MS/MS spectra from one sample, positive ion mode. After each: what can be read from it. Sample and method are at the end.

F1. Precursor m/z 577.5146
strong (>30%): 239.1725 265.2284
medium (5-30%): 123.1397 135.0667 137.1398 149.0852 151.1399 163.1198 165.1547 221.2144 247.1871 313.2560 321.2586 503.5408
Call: Composition C37H69O4+; not identified further. A better scan would help confirm this. Retention time: 70.3 min.

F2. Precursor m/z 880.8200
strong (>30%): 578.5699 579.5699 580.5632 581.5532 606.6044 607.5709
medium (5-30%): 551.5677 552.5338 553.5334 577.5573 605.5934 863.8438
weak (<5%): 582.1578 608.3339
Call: Ion formula probably C55H108NO6+. The selected precursor is its M+2 isotope peak. Retention time: 70.4 min.

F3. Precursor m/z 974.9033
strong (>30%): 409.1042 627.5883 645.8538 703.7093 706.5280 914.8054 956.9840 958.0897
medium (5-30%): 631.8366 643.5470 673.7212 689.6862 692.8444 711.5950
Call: Ion formula probably C62H120NO6+. Retention time: 70.4 min.

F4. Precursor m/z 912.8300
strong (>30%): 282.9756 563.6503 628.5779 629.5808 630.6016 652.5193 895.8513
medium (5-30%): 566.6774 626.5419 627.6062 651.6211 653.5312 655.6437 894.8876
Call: Ion formula probably C59H110NO5+. A better scan would help confirm this. Retention time: 70.5 min.

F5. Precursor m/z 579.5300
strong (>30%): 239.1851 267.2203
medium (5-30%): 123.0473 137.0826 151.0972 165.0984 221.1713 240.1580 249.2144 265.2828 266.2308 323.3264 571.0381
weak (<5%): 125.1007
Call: Composition C37H71O4+; not identified further. A better scan would help confirm this. Retention time: 70.5 min.

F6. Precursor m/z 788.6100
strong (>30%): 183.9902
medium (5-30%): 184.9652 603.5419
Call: Ion formula probably C44H87NO8P+. A better scan would help confirm this. (p = 0.67). Retention time: 70.6 min.
Peak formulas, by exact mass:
- 183.9902: C7H5O4P+•
- 603.5419: C36H76O4P+

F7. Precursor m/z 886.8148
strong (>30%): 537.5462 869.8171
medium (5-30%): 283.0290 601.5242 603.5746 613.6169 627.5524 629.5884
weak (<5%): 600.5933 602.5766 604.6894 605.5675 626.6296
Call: Ion formula probably C57H108NO5+. Retention time: 70.6 min.

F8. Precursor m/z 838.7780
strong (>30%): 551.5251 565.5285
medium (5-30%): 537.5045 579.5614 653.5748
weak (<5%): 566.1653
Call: Composition C52H104NO6+; not identified further. A better scan would help confirm this. Retention time: 70.7 min.

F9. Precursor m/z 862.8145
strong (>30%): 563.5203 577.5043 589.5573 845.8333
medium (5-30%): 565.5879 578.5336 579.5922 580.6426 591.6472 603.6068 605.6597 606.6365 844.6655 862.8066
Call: Ion formula probably C55H108NO5+. Retention time: 70.8 min.

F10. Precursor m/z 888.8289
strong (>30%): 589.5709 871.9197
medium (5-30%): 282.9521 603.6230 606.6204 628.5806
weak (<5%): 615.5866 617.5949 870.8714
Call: Ion formula probably C57H110NO5+. A better scan would help confirm this. Retention time: 70.8 min.

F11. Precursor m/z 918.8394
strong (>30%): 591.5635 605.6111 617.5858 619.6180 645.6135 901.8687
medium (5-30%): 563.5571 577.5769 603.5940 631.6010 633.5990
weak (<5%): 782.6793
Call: Composition C58H112NO6+; not identified further. A better scan would help confirm this. Retention time: 70.8 min.

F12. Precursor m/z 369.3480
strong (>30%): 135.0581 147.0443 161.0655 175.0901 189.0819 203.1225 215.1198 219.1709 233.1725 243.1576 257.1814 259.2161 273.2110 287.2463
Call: Ion formula probably C27H45+. A better scan would help confirm this. Much of the strong signal is not assigned to this ion. Retention time: 70.8 min.

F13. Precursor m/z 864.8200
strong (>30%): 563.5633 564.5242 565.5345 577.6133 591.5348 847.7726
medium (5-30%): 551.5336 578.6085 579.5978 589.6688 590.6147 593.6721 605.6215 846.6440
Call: Ion formula probably C55H108NO5+. The selected precursor is its M+2 isotope peak. Retention time: 70.9 min.

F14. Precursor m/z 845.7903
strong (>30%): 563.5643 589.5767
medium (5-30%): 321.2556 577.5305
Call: Ion formula probably C55H105O5+. Another ion of the same compound would help confirm this. Retention time: 70.9 min.

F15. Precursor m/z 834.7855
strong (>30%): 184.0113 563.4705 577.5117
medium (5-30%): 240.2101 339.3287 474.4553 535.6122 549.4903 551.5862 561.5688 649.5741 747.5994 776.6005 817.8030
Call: Ion formula probably C53H104NO5+. Retention time: 71.0 min.

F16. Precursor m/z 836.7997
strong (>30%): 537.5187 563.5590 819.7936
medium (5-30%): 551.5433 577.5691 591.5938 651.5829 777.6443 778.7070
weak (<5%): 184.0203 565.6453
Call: Ion formula probably C53H106NO5+. A better scan would help confirm this. (p = 0.76). Retention time: 71.0 min.
Peak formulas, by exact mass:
- 537.5187: C35H69O3+

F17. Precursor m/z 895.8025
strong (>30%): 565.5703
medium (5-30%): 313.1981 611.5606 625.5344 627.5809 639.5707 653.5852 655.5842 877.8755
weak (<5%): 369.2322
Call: Composition C59H107O5+; not identified further. A better scan would help confirm this. Retention time: 71.1 min.

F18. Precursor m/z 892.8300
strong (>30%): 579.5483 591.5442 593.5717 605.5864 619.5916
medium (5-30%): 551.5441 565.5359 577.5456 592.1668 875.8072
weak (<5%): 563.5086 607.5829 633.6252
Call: Ion formula probably C56H110NO6+. A better scan would help confirm this. Retention time: 71.2 min.

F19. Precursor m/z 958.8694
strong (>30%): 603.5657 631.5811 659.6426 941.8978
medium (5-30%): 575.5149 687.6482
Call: Ion formula probably C61H116NO6+. Retention time: 71.2 min.

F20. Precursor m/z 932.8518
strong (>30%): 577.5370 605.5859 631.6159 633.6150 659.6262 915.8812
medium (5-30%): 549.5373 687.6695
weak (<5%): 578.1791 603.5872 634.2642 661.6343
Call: Composition C59H114NO6+; not identified further. A better scan would help confirm this. (p = 0.95). Retention time: 71.3 min.
Peak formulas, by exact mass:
- 633.6150: C42H81O3+
- 659.6262: C44H83O3+

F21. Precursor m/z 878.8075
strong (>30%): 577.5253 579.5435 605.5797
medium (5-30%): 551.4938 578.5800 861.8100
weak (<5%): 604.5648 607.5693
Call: Ion formula probably C55H108NO6+. A better scan would help confirm this. Retention time: 71.3 min.

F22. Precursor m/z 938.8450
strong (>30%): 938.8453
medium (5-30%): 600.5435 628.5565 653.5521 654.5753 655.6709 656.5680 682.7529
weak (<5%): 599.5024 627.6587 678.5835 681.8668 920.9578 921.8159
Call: Ion formula probably C61H112NO5+. Another ion of the same compound would help confirm this. Retention time: 71.3 min.

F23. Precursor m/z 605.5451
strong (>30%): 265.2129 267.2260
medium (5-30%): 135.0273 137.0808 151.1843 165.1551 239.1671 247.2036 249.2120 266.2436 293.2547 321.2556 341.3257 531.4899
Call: Ion formula probably C39H73O4+. Retention time: 71.3 min.

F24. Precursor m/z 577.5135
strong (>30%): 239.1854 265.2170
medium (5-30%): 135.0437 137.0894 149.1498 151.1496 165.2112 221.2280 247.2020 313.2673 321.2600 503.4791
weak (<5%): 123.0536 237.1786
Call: Ion formula probably C37H69O4+. A better scan would help confirm this. Retention time: 71.4 min.

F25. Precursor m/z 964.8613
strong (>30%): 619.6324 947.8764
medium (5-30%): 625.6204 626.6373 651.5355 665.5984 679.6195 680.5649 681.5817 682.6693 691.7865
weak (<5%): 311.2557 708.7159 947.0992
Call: Ion formula probably C63H114NO5+. Retention time: 71.5 min.
Peak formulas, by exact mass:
- 311.2557: C19H35O3+
- 619.6324: C42H83O2+
- 626.6373: C40H84NO3+
- 679.6195: C43H83O5+
- 708.7159: C46H94NO3+

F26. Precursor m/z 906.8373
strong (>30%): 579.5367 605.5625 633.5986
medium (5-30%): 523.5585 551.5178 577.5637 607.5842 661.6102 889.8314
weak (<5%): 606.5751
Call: Ion formula probably C57H112NO6+. A better scan would help confirm this. Retention time: 71.6 min.

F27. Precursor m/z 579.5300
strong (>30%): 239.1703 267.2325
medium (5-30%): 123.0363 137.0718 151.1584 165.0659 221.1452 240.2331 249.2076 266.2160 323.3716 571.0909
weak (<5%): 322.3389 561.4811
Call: Composition C37H71O4+; not identified further. A better scan would help confirm this. Retention time: 71.6 min.

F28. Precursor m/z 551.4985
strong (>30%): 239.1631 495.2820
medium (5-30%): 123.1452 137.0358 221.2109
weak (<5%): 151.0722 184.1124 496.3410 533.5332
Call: Ion formula probably C35H67O4+. A better scan would help confirm this. Retention time: 71.7 min.

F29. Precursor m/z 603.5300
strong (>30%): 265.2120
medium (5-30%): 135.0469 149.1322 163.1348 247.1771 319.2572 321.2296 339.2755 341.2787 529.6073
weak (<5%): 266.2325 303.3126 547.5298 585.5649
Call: Ion formula probably C39H71O4+. A better scan would help confirm this. Much of the strong signal is not assigned to this ion. Retention time: 71.7 min.

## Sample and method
Organism: Homo sapiens
Instrument: LTQ Orbitrap Velos
Preparation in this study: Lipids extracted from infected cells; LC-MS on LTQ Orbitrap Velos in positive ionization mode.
Dose: MOI 5
Strain: 2B4
Time: 72 h post-infection
Method: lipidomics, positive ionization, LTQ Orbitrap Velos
Material: cells
Treatment: mock infection
Title: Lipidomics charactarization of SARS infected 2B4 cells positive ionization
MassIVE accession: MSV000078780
